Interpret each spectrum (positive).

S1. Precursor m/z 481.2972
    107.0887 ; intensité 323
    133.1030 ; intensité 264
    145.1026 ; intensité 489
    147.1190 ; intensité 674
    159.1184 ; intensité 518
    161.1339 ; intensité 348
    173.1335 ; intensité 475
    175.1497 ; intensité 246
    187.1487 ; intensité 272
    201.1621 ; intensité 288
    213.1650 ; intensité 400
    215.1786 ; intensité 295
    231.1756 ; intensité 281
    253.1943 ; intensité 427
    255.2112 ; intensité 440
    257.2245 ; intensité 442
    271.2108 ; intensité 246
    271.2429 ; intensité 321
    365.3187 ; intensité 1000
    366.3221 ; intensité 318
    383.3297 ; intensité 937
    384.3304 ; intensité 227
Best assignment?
Likely formula C27H48O7S ([M+H-2H2O]+, ion C27H45O5S+). Likely class: Steroids and steroid derivatives. Estimated probability 0.82. Eluted at 320 s.
Peak formulas, by exact mass: m/z 133.1030 C10H13+; m/z 145.1026 C11H13+; m/z 159.1184 C12H15+; m/z 161.1339 C12H17+; m/z 173.1335 C13H17+; m/z 175.1497 C13H19+; m/z 187.1487 C14H19+; m/z 213.1650 C16H21+; m/z 215.1786 C16H23+; m/z 231.1756 C16H23O+; m/z 253.1943 C19H25+; m/z 255.2112 C19H27+; m/z 271.2108 C16H31OS+; m/z 271.2429 C20H31+; m/z 383.3297 C27H43O+ (H2O4S lost)

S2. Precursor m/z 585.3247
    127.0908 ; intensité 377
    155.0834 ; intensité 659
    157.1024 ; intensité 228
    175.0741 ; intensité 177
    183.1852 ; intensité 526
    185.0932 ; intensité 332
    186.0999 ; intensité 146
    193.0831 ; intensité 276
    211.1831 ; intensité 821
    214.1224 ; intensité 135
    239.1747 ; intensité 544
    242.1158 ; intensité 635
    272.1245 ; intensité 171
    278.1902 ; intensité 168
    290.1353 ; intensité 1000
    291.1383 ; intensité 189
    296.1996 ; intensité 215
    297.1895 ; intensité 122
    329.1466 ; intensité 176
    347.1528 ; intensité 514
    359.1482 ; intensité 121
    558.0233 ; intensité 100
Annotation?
Best ion formula, uncertain: C26H45N6O9+. A better scan would help confirm this. Estimated probability 0.58. Eluted at 181 s.
Peak formulas, by exact mass: m/z 155.0834 C7H11N2O2+; m/z 157.1024 C12H13+; m/z 175.0741 C7H7N6+; m/z 183.1852 C11H23N2+; m/z 185.0932 C8H13N2O3+; m/z 186.0999 C6H12N5O2+; m/z 211.1831 C12H23N2O+; m/z 214.1224 C14H16NO+; m/z 272.1245 C11H18N3O5+; m/z 278.1902 C20H24N+; m/z 290.1353 C11H20N3O6+; m/z 329.1466 C13H21N4O6+; m/z 359.1482 C15H23N2O8+

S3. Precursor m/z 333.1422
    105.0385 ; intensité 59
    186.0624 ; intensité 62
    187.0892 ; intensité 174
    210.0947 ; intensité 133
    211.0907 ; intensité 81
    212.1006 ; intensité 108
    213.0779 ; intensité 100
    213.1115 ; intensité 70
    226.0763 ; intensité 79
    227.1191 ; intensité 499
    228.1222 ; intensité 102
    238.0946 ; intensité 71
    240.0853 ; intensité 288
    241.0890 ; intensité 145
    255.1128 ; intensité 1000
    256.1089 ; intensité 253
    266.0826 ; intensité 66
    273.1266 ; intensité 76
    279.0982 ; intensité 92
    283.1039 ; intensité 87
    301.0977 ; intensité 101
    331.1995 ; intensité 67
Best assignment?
Best ion formula, uncertain: C17H21N2O5+. This ion alone may not settle the call. Estimated probability 0.66. Eluted at 220 s.
Peak formulas, by exact mass: m/z 213.0779 C10H13O5+ (C7H8N2 lost); m/z 213.1115 C11H17O4+ (C6H4N2O lost); m/z 227.1191 C14H15N2O+ (C3H6O4 lost); m/z 240.0853 C11H14NO5+ (C6H7N lost); m/z 241.0890 C15H13O3+ (C2H8N2O2 lost); m/z 255.1128 C15H15N2O2+ (C2H6O3 lost); m/z 266.0826 C16H12NO3+ (CH9NO2 lost); m/z 273.1266 C15H17N2O3+ (C2H4O2 lost); m/z 279.0982 C13H15N2O5+ (C4H6 lost)

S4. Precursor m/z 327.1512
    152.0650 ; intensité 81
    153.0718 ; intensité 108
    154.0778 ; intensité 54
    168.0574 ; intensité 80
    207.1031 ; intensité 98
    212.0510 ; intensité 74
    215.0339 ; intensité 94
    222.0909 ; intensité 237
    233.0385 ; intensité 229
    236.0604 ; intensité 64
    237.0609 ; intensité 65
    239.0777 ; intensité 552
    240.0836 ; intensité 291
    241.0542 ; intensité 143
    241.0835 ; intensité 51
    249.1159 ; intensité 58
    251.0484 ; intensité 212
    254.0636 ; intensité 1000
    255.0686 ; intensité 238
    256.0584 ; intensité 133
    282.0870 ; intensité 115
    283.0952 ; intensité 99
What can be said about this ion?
Likely Acepromazine, CC(=O)c1ccc2c(c1)N(CCCN(C)C)c1ccccc1S2 (C19H22N2OS, [M+H]+). Likely class: Benzothiazines. Estimated probability 0.83. Eluted at 243 s.
Peak formulas, by exact mass: m/z 153.0718 C12H9+ (C7H14N2OS lost); m/z 222.0909 C15H12NO+ (C4H11NS lost); m/z 240.0836 C15H14NS+ (C4H9NO lost); m/z 254.0636 C15H12NOS+ (C4H11N lost)
Ranked candidates for C19H22N2OS [M+H]+: Acepromazine, CC(=O)c1ccc2c(c1)N(CCCN(C)C)c1ccccc1S2 0.83; Aceprometazine, CC(=O)c1ccc2c(c1)N(CC(C)N(C)C)c1ccccc1S2 0.03; none of these 0.14

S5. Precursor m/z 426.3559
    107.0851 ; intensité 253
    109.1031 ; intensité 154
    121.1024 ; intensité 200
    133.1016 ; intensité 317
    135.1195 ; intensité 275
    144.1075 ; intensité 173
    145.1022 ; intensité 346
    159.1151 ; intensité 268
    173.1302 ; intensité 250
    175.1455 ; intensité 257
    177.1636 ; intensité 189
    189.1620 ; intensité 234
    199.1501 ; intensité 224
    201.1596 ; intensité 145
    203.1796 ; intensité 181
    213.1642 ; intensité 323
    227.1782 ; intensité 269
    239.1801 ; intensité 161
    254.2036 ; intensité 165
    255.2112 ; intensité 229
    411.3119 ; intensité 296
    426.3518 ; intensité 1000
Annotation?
Low-mass fragments fit 145.1022 C11H13+, 133.1016 C10H13+, 121.1024 C9H13+, 109.1031 C8H13+. Formula: undetermined. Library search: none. Eluted at 365 s.

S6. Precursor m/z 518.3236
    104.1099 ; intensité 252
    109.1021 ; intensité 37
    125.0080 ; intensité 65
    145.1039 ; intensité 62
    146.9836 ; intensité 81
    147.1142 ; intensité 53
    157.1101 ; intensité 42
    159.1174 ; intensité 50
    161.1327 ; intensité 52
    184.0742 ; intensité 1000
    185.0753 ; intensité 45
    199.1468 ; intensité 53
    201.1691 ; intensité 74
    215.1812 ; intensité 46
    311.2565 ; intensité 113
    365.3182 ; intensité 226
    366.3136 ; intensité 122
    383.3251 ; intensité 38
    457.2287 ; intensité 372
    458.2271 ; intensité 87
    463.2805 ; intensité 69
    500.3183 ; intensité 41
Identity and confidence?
Tentatively the lipid LPC 18:3 (C26H48NO7P, [M+H]+). Estimated probability 0.59. Eluted at 334 s.
Peak formulas, by exact mass: m/z 146.9836 C4H4O4P+; m/z 159.1174 C12H15+; m/z 161.1327 C12H17+; m/z 184.0742 C5H15NO4P+; m/z 215.1812 C16H23+; m/z 311.2565 C19H35O3+; m/z 365.3182 C20H46O3P+ (C6H3NO4 lost); m/z 366.3136 C19H45NO3P+ (C7H4O4 lost); m/z 463.2805 C23H44O7P+ (C3H5N lost); m/z 500.3183 C26H47NO6P+ (H2O lost)

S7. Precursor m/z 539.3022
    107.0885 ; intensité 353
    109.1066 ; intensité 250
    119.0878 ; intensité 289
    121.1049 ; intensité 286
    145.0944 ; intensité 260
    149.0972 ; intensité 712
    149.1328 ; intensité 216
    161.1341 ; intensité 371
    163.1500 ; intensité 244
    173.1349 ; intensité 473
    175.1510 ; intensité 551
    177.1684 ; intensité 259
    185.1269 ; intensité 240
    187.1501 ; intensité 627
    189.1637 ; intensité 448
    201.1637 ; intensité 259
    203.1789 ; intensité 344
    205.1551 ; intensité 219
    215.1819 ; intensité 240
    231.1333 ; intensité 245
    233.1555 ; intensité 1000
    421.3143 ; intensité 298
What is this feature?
Likely formula C27H48O7S ([M+Na]+, ion C27H48NaO7S+). A better scan would help confirm this. Estimated probability 0.80. Eluted at 305 s.
Peak formulas, by exact mass: m/z 119.0878 C6H15S+; m/z 149.0972 C10H13O+; m/z 149.1328 C11H17+; m/z 161.1341 C12H17+; m/z 163.1500 C12H19+; m/z 173.1349 C10H21S+; m/z 175.1510 C10H23S+; m/z 187.1501 C14H19+; m/z 205.1551 C12H22NaO+; m/z 233.1555 C15H21O2+

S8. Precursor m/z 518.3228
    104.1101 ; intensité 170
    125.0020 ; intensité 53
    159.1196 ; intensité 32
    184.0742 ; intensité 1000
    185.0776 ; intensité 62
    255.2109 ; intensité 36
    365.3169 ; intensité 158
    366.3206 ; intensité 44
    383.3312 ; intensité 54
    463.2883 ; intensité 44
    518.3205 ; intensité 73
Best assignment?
Probably LPC 18:3, C26H48NO7P, as [M+H]+. Estimated probability 0.78. Eluted at 333 s.
Peak formulas, by exact mass: m/z 184.0742 C5H15NO4P+; m/z 365.3169 C20H46O3P+ (C6H3NO4 lost); m/z 518.3205 C26H49NO7P+ precursor

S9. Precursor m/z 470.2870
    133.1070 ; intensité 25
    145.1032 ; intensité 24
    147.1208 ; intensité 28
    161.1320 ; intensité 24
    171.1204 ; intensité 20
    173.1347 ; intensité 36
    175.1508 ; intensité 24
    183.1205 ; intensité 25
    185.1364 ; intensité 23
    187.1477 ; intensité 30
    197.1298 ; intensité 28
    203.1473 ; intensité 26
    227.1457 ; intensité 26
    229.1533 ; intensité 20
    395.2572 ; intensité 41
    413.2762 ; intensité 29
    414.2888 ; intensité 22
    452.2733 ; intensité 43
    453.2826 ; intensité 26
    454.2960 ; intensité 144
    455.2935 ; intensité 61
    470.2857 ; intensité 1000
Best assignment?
Best ion formula, uncertain: C26H41NNaO5+. A better scan would help confirm this. Eluted at 294 s.

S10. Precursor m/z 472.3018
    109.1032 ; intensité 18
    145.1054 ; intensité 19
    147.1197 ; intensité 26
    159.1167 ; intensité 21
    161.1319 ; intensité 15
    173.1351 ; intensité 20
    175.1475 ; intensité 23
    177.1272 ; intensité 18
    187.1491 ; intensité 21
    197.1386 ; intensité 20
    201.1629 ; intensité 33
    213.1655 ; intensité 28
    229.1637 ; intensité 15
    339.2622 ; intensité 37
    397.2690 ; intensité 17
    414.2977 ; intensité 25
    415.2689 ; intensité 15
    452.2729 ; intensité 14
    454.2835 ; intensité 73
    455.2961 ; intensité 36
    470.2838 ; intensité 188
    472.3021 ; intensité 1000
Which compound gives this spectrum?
Best ion formula, uncertain: C26H43NNaO5+. A better scan would help confirm this. Eluted at 303 s.

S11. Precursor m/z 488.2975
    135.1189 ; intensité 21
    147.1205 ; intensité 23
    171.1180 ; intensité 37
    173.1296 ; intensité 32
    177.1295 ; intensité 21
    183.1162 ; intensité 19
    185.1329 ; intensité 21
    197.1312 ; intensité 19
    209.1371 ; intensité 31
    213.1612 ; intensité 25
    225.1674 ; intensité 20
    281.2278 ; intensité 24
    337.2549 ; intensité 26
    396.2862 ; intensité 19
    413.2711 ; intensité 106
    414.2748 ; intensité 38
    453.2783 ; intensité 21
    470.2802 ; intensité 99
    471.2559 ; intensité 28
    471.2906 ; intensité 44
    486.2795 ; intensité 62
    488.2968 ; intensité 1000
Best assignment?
Best ion formula, uncertain: C26H43NNaO6+. Likely class: Steroids and steroid derivatives. Estimated probability 0.69. Eluted at 277 s.
Peak formulas, by exact mass: m/z 135.1189 C10H15+; m/z 171.1180 C13H15+; m/z 177.1295 C12H17O+; m/z 185.1329 C14H17+; m/z 337.2549 C24H33O+ (C2H10NNaO5 lost); m/z 488.2968 C26H43NNaO6+ precursor

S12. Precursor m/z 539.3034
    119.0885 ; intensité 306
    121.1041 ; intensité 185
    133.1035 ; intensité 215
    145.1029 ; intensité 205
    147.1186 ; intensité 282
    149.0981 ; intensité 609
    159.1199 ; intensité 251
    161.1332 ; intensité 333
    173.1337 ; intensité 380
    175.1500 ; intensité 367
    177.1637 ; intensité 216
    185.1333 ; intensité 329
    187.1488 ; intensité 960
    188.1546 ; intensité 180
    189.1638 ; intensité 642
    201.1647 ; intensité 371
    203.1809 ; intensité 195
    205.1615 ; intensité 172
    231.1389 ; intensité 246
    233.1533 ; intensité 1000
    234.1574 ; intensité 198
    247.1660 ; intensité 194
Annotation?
Likely formula C27H48O7S ([M+Na]+, ion C27H48NaO7S+). A better scan would help confirm this. Estimated probability 0.72. Eluted at 297 s.
Peak formulas, by exact mass: m/z 119.0885 C6H15S+; m/z 145.1029 C11H13+; m/z 147.1186 C11H15+; m/z 149.0981 C10H13O+; m/z 159.1199 C9H19S+; m/z 161.1332 C12H17+; m/z 173.1337 C13H17+; m/z 175.1500 C13H19+; m/z 185.1333 C14H17+; m/z 187.1488 C14H19+; m/z 201.1647 C15H21+; m/z 203.1809 C15H23+; m/z 231.1389 C15H19O2+; m/z 247.1660 C14H24NaO2+

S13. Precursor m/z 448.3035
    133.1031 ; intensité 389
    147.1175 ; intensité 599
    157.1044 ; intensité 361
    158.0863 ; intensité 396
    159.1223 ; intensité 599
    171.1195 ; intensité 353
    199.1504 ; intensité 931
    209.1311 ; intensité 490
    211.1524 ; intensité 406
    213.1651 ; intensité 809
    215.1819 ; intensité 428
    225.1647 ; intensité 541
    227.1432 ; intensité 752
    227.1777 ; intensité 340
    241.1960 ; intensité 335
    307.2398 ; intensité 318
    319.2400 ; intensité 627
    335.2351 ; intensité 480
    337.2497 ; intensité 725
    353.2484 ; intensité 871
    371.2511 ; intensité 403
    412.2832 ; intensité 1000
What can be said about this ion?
Tentatively glycocholic acid, CC(CCC(=O)NCC(=O)O)C1CCC2C3C(O)CC4CC(O)CCC4(C)C3CC(O)C12C or a related isomer (C26H43NO6, [M+H-H2O]+). Likely class: Steroids and steroid derivatives. Estimated probability 0.62. Eluted at 283 s.
Peak formulas, by exact mass: m/z 133.1031 C10H13+; m/z 147.1175 C11H15+; m/z 199.1504 C15H19+; m/z 213.1651 C16H21+; m/z 215.1819 C16H23+; m/z 225.1647 C17H21+; m/z 227.1432 C16H19O+; m/z 241.1960 C18H25+; m/z 335.2351 C24H31O+ (C2H11NO4 lost); m/z 353.2484 C24H33O2+ (C2H9NO3 lost); m/z 412.2832 C26H38NO3+ (2 H2O lost)

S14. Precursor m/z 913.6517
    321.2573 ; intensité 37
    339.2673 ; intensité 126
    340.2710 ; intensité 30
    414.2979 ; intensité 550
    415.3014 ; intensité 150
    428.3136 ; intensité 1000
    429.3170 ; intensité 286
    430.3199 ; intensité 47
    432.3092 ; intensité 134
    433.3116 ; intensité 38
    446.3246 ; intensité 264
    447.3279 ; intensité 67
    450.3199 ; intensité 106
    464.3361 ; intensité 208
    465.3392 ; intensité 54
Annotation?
Best ion formula, uncertain: C58H89O8+. This ion alone may not settle the call. Estimated probability 0.54. Eluted at 318 s.
Peak formulas, by exact mass: m/z 339.2673 C24H35O+

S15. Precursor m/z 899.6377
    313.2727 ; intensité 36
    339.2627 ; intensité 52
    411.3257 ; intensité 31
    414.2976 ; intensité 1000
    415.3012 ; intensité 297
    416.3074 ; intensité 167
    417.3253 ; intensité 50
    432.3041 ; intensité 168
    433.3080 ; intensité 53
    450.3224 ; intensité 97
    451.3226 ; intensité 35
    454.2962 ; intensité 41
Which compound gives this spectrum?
Ion formula C52H87N2O10+; adduct and structure open. A better scan would help confirm this. Estimated probability 0.96. Eluted at 352 s.
Peak formulas, by exact mass: m/z 339.2627 C19H35N2O3+; m/z 450.3224 C26H44NO5+; m/z 454.2962 C28H40NO4+
Ranked candidates for C26H43NO5 [2M+H]+: Glycoursodeoxycholic acid, CC(CCC(=O)NCC(=O)O)C1CCC2C3C(O)CC4CC(O)CCC4(C)C3CCC12C 0.30; glycodeoxycholic acid, CC(CCC(=O)NCC(=O)O)C1CCC2C3CCC4CC(O)CCC4(C)C3CC(O)C12C 0.05; Glycohyodeoxycholic acid, CC(CCC(=O)NCC(=O)O)C1CCC2C3CC(O)C4CC(O)CCC4(C)C3CCC12C 0.05; none of these 0.60

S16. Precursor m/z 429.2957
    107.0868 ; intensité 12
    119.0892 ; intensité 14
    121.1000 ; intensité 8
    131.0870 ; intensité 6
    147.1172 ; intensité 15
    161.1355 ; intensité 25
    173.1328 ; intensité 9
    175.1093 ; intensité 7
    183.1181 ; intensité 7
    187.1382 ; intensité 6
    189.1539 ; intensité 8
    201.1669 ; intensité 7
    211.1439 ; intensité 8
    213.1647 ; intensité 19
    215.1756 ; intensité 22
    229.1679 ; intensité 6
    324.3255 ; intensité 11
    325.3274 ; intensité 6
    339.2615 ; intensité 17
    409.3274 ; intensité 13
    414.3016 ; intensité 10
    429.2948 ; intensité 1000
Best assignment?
Low-mass fragments fit 131.0870 C10H11+, 107.0868 C8H11+. Formula: undetermined. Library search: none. Eluted at 388 s.

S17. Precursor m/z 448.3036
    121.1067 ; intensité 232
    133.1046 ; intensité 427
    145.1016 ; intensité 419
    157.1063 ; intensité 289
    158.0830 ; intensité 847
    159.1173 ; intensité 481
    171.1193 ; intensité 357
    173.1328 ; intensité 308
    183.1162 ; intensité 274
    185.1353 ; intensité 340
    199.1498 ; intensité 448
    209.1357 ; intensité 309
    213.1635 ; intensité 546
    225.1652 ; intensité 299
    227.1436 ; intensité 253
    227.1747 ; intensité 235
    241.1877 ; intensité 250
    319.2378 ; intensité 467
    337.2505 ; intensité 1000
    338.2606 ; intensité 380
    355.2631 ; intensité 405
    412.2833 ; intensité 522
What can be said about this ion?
Ion formula C26H42NO5+; adduct and structure open. Likely class: Steroids and steroid derivatives. Estimated probability 0.99. Eluted at 263 s.
Peak formulas, by exact mass: m/z 145.1016 C11H13+; m/z 158.0830 C7H12NO3+; m/z 159.1173 C12H15+; m/z 173.1328 C13H17+; m/z 183.1162 C14H15+; m/z 199.1498 C15H19+; m/z 213.1635 C16H21+; m/z 225.1652 C17H21+; m/z 227.1436 C16H19O+; m/z 355.2631 C24H35O2+ (C2H7NO3 lost); m/z 412.2833 C26H38NO3+ (2 H2O lost)
Ranked candidates: glycocholic acid, CC(CCC(=O)NCC(=O)O)C1CCC2C3C(O)CC4CC(O)CCC4(C)C3CC(O)C12C as [M+H-H2O]+ 0.10; CC(CCC(=O)NCC(=O)O)C1CCC2C3CCC4CC(=O)CCC4(C)C3CC(O)C12C as [M+H]+ (in silico) 0.06; CC(CCC(=O)NCC(=O)O)C1CCC2C3C(O)CC4CC(=O)CCC4(C)C3CCC12C as [M+H]+ (in silico) 0.04; CC(CCC(=O)NCC(=O)O)C1CCC2C3CC(O)C4CC(O)CCC4(C)C3CC(O)C12C as [M+H-H2O]+ 0.03; none of these 0.77

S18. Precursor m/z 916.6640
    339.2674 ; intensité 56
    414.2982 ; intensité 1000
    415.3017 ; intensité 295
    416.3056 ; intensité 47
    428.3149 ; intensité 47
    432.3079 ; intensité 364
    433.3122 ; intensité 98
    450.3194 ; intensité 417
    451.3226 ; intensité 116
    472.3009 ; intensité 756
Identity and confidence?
Best ion formula, uncertain: C52H90N3O10+. This ion alone may not settle the call. Estimated probability 0.89. Eluted at 309 s.
Peak formulas, by exact mass: m/z 432.3079 C21H42N3O6+

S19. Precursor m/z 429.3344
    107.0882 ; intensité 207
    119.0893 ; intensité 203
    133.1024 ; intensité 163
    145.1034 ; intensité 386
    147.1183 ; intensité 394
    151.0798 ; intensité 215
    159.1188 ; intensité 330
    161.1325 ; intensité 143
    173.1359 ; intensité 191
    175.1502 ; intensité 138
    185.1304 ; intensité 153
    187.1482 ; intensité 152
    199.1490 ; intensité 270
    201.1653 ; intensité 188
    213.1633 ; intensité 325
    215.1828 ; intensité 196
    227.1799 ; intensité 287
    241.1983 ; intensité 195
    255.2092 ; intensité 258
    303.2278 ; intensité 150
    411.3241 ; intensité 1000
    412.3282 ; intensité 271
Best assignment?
Tentatively CC(CCCC(C)C1CCC2C3C(O)CC4CC(O)CCC4(C)C3CC(O)C12C)CC(=O)O or a related isomer (C28H48O5, [M+H-2H2O]+). Likely class: Steroids and steroid derivatives. Estimated probability 0.51. Eluted at 356 s.
Peak formulas, by exact mass: m/z 133.1024 C10H13+; m/z 147.1183 C11H15+; m/z 159.1188 C12H15+; m/z 161.1325 C12H17+; m/z 175.1502 C13H19+; m/z 187.1482 C14H19+; m/z 199.1490 C15H19+; m/z 201.1653 C15H21+; m/z 213.1633 C16H21+; m/z 227.1799 C17H23+; m/z 241.1983 C18H25+ (C10H20O3 lost); m/z 411.3241 C28H43O2+ (H2O lost)

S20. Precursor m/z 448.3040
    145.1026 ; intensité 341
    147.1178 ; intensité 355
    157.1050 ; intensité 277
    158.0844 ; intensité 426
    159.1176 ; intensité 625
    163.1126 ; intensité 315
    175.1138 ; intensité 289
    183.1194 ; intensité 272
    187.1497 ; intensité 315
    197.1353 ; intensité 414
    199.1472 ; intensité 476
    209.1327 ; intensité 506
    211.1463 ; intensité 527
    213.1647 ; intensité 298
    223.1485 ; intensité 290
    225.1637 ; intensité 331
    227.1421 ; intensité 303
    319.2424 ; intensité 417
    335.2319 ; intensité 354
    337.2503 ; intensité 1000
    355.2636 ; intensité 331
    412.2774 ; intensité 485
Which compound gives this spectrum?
Ion formula C26H42NO5+; adduct and structure open. Likely class: Steroids and steroid derivatives. Estimated probability 0.98. Eluted at 270 s.
Peak formulas, by exact mass: m/z 145.1026 C11H13+; m/z 147.1178 C11H15+; m/z 159.1176 C12H15+; m/z 163.1126 C11H15O+; m/z 175.1138 C12H15O+; m/z 187.1497 C14H19+; m/z 199.1472 C15H19+; m/z 209.1327 C16H17+; m/z 213.1647 C16H21+; m/z 223.1485 C17H19+; m/z 225.1637 C17H21+; m/z 227.1421 C16H19O+; m/z 319.2424 C24H31+ (C2H11NO5 lost); m/z 355.2636 C24H35O2+ (C2H7NO3 lost)
Ranked candidates: 7-oxo-glycolithocholate, CC(CCC(=O)NCC(=O)O)C1CCC2C3C(=O)CC4CC(O)CCC4(C)C3CCC12C as [M+H]+ 0.07; glycohyocholic acid, CC(CCC(=O)NCC(=O)O)C1CCC2C3C(O)C(O)C4CC(O)CCC4(C)C3CCC12C as [M+H-H2O]+ 0.05; none of these 0.88

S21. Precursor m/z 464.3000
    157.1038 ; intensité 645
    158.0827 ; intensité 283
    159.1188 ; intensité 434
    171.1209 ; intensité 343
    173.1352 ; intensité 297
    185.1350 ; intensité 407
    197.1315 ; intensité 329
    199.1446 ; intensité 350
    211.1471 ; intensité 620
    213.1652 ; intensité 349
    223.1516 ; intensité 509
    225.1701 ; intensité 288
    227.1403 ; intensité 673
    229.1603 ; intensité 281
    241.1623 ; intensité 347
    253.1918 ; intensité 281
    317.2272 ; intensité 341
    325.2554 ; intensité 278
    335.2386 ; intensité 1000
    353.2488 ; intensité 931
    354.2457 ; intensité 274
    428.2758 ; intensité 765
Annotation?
Ion formula C26H42NO6+; adduct and structure open. Eluted at 250 s.

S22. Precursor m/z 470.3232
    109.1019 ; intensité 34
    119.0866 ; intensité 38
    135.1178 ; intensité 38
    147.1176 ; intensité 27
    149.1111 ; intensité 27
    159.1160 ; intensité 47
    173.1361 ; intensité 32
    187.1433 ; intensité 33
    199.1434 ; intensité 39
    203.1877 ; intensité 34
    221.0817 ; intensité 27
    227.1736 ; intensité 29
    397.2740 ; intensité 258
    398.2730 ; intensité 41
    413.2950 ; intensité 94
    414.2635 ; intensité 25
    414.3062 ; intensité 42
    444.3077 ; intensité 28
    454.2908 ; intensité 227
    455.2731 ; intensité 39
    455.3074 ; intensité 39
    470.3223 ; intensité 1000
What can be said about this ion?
Tentatively alaninolithocholic acid, CC(NC(=O)CCC(C)C1CCC2C3CCC4CC(O)CCC4(C)C3CCC12C)C(=O)O or a related isomer (C27H45NO4, [M+Na]+). Likely class: Steroids and steroid derivatives. This ion alone may not settle the call. Estimated probability 0.50. Eluted at 376 s.
Peak formulas, by exact mass: m/z 109.1019 C8H13+; m/z 119.0866 C9H11+; m/z 135.1178 C10H15+; m/z 147.1176 C11H15+; m/z 221.0817 C12H13O4+; m/z 414.2635 C23H37NNaO4+ (C4H8 lost); m/z 444.3077 C25H43NNaO4+ (C2H2 lost); m/z 454.2908 C26H41NNaO4+ (CH4 lost); m/z 470.3223 C27H45NNaO4+ precursor

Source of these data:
Source given for the study: animalia
MS platform: maXis
Preparation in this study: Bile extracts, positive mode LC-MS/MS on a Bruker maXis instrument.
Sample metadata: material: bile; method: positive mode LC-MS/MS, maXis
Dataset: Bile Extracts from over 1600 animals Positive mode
